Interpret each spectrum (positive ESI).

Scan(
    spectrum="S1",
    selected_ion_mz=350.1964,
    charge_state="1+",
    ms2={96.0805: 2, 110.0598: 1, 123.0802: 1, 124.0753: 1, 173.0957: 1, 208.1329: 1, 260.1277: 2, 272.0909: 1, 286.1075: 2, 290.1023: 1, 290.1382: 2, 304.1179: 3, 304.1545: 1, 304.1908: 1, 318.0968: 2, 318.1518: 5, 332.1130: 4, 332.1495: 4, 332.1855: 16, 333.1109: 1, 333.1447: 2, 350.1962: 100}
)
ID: Best ion formula, uncertain: C19H28NO5+. A better scan would help confirm this. Observed at 3.2 min.

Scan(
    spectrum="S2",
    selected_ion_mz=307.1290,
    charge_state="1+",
    ms2={131.0854: (7, "C10H11+"), 136.0755: (15, "C8H10NO+"), 159.0802: (7, "C11H11O+"), 169.0971: (7, "C8H13N2O2+"), 173.0959: (8, "C12H13O+"), 179.0699: (6, "C10H11O3+"), 187.0752: (7, "C12H11O2+"), 201.0909: (11, "C13H13O2+"), 202.0859: (6, "C12H12NO2+"), 216.1256: (9, "C13H16N2O+•"), 219.1013: (7, "C13H15O3+ (loss of C2H4N2O2)"), 247.1077: (26, "C13H15N2O3+ (loss of C2H4O2)"), 247.1440: 15, 261.1236: (13, "C14H17N2O3+ (loss of CH2O2)"), 262.1072: (7, "C14H16NO4+ (loss of CH3NO)"), 263.1391: (7, "C14H19N2O3+ (loss of CO2)"), 275.1024: (16, "C14H15N2O4+ (loss of CH4O)"), 275.1389: 57, 289.1185: (23, "C15H17N2O4+ (loss of H2O)"), 289.1548: 17, 290.1024: (7, "C15H16NO5+ (loss of NH3)"), 307.1296: (100, "C15H19N2O5+ precursor")}
)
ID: The ion is C15H19N2O5+. Observed at 3.2 min.

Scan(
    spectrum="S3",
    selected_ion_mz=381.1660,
    ms2={95.0852: (8, "C7H11+"), 105.0696: (37, "C8H9+"), 109.1010: (7, "C8H13+"), 119.0853: (18, "C9H11+"), 145.1008: (8, "C11H13+"), 201.1635: (9, "C15H21+"), 203.0701: (5, "C12H11O3+"), 211.1481: (6, "C16H19+"), 215.1068: (7, "C14H15O2+"), 229.1583: (14, "C16H21O+"), 231.1012: (6, "C14H15O3+"), 246.1851: (28, "C16H24NO+"), 257.0811: (6, "C15H13O4+"), 303.1347: 7, 321.1448: 8, 331.1279: (12, "C17H19N2O5+ (loss of CH6O2)"), 349.1036: 8, 349.1392: (22, "C17H21N2O6+ (loss of CH4O)"), 363.1179: 20, 363.1547: (23, "C18H23N2O6+ (loss of H2O)"), 364.1403: 5, 381.1664: (100, "C18H25N2O7+ precursor")}
)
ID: The ion is C18H25N2O7+. A better scan would help confirm this. Observed at 3.2 min.

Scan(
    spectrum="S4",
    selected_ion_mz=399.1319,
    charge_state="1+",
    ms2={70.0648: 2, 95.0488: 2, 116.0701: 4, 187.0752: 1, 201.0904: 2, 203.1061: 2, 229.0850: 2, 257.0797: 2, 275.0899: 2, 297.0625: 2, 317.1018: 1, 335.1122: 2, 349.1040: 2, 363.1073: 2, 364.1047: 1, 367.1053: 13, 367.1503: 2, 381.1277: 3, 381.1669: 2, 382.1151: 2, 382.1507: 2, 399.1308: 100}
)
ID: Reads as calcium adduct ion (CaC17H27O8+). Observed at 3.3 min.

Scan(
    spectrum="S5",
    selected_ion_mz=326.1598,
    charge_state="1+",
    ms2={88.0390: (20, "C3H6NO2+"), 175.0751: (8, "C11H11O2+"), 175.1113: (8, "C12H15O+"), 192.1014: (7, "C11H14NO2+"), 203.1064: (8, "C13H15O2+"), 206.1172: (7, "C12H16NO2+"), 220.0966: (10, "C12H14NO3+"), 234.1120: (13, "C13H16NO3+ (loss of C3H8O3)"), 248.0912: (12, "C13H14NO4+ (loss of C3H10O2)"), 248.1278: (9, "C14H18NO3+ (loss of C2H6O3)"), 262.1068: (9, "C14H16NO4+ (loss of C2H8O2)"), 266.1020: (13, "C13H16NO5+ (loss of C3H8O)"), 266.1384: (17, "C14H20NO4+ (loss of C2H4O2)"), 276.0861: 7, 280.1175: (10, "C14H18NO5+ (loss of C2H6O)"), 280.1538: (9, "C15H22NO4+ (loss of CH2O2)"), 294.0966: 10, 294.1333: (10, "C15H20NO5+ (loss of CH4O)"), 308.1126: 24, 308.1491: (14, "C16H22NO5+ (loss of H2O)"), 308.1852: 9, 326.1594: (100, "C16H24NO6+ precursor")}
)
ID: The ion is C16H24NO6+. Observed at 3.3 min.

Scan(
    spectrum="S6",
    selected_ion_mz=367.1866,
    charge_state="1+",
    ms2={124.0754: (1, "C7H10NO+"), 201.0908: (1, "C13H13O2+"), 215.1063: (1, "C14H15O2+"), 221.1283: (3, "C12H17N2O2+"), 229.0856: 1, 233.1282: (16, "C13H17N2O2+"), 243.1013: (1, "C15H15O3+"), 257.1171: (1, "C16H17O3+"), 289.1189: 1, 293.1136: 1, 304.1183: 1, 307.1291: (2, "C15H19N2O5+ (loss of C3H8O)"), 317.1161: 2, 321.1457: 1, 332.1129: 1, 335.1235: 4, 335.1599: (2, "C17H23N2O5+ (loss of CH4O)"), 349.1033: 1, 349.1393: 4, 349.1764: 2, 350.1234: 2, 367.1864: (100, "C18H27N2O6+ precursor")}
)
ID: Best ion formula, uncertain: C18H27N2O6+. This ion alone may not settle the call. Observed at 3.3 min.

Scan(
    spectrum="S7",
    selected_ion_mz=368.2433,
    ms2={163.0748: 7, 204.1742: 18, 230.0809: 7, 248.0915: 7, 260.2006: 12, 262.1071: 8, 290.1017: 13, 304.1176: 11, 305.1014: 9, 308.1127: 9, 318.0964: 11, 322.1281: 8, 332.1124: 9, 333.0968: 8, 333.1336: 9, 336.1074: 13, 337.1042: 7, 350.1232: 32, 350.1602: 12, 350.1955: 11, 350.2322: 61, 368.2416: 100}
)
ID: Best ion formula, uncertain: C20H34NO5+. Observed at 3.3 min.

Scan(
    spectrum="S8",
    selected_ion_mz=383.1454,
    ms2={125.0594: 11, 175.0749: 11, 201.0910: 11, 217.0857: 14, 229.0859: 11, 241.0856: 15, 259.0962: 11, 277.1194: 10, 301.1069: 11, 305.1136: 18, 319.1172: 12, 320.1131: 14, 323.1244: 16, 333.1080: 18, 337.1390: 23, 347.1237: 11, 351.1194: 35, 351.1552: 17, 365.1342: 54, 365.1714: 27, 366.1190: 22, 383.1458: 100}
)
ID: Likely metal adduct ion. Observed at 3.2 min.

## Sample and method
MS platform: Orbitrap Fusion Lumos
Run details: material: algal extract mixed with marine dissolved organic matter; method: positive mode, MS2, Orbitrap Fusion Lumos
Study: DOM LCMS-Interlab Study 2021 Lab5, version 2
Accession: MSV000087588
